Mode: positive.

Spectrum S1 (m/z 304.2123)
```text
90.9768 (559)
119.0859 (121) C9H11+
124.0761 (282)
137.0603 (182) C8H9O2+
173.0815 (385) C8H13O4+
180.1023 (999)
181.1057 (308)
241.1434 (123) C13H21O4+ (loss of C2H9NO)
259.1548 (133) C13H23O5+ (loss of C2H7N)
269.1749 (233) C15H25O4+ (loss of H2O + NH3)
```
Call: Ion formula C15H30NO5+; adduct and structure open. Another ion of the same compound would help confirm this. Retention time: 3.2 min.

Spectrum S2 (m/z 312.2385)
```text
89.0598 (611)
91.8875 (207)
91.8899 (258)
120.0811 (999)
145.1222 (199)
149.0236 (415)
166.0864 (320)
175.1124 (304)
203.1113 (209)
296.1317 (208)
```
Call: Ion formula C14H34NO6+; adduct and structure open. This scan alone may not settle the call. Retention time: 3.2 min.

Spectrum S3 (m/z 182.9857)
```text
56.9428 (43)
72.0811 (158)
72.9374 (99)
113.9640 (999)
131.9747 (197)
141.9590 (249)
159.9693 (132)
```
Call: Reads as inorganic or metal-containing ion. Retention time: 3.3 min.

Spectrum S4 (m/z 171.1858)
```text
55.0548 (196) C4H7+
72.0811 (99) C4H10N+ (loss of C6H13N)
83.0857 (259) C6H11+ (loss of C4H12N2)
97.1013 (110) C7H13+ (loss of C3H10N2)
100.1122 (850) C6H14N+ (loss of C4H9N)
111.0806 (106)
113.1075 (241) C6H13N2+ (loss of C4H10)
142.1468 (999)
143.1500 (100)
171.1858 (190) precursor
```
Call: C10H23N2+; most likely C10H22N2 as [M+H]+. No structure assigned. Retention time: 3.3 min.

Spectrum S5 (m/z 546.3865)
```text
59.0496 (728) C3H7O+
87.0442 (113) C4H7O2+
89.0598 (999) C4H9O2+
101.0599 (174) C5H9O2+
103.0755 (467) C5H11O2+
133.0863 (343) C6H13O3+
147.1019 (325) C7H15O3+
191.1282 (87) C9H19O4+
281.2266 (78) C21H29+
299.2369 (90) C21H31O+
```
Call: Ion formula probably C25H56NO11+. Retention time: 3.3 min.
Structure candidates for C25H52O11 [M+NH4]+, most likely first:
  CCCCOCCOCCOCCOCCOCCOCCOCCOCCOCCOCCOC (0.24)
  other (0.76)

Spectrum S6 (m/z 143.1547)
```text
72.0811 (250) C4H10N+ (loss of C4H9N)
79.0181 (111)
84.9599 (242)
85.0285 (112)
99.0442 (147)
100.1122 (568) C6H14N+ (loss of C2H5N)
114.1154 (999)
120.0239 (223)
121.9664 (170)
143.1547 (147) precursor
```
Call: C8H19N2+; most likely C8H18N2 as [M+H]+. No structure assigned. Retention time: 3.3 min.

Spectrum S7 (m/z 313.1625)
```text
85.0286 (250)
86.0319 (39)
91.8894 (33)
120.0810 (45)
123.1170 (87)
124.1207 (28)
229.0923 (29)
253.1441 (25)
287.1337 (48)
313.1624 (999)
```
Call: Low-mass fragments fit 123.1170 C9H15+, 120.0810 C8H10N+, 85.0286 C4H5O2+. Commonly read as 120.0810 (phenylalanine immonium), though other structures fit. Retention time: 3.3 min.

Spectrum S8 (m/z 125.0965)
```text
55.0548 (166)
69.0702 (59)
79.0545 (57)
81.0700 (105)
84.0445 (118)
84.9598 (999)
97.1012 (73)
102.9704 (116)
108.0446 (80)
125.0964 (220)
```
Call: C8H13O+; most likely C8H12O as [M+H]+. No structure assigned. Some main peaks are unassigned, so the spectrum may be mixed. Retention time: 3.3 min.

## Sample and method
Organism or sample type: Homo sapiens
Instrument: Q Exactive
Study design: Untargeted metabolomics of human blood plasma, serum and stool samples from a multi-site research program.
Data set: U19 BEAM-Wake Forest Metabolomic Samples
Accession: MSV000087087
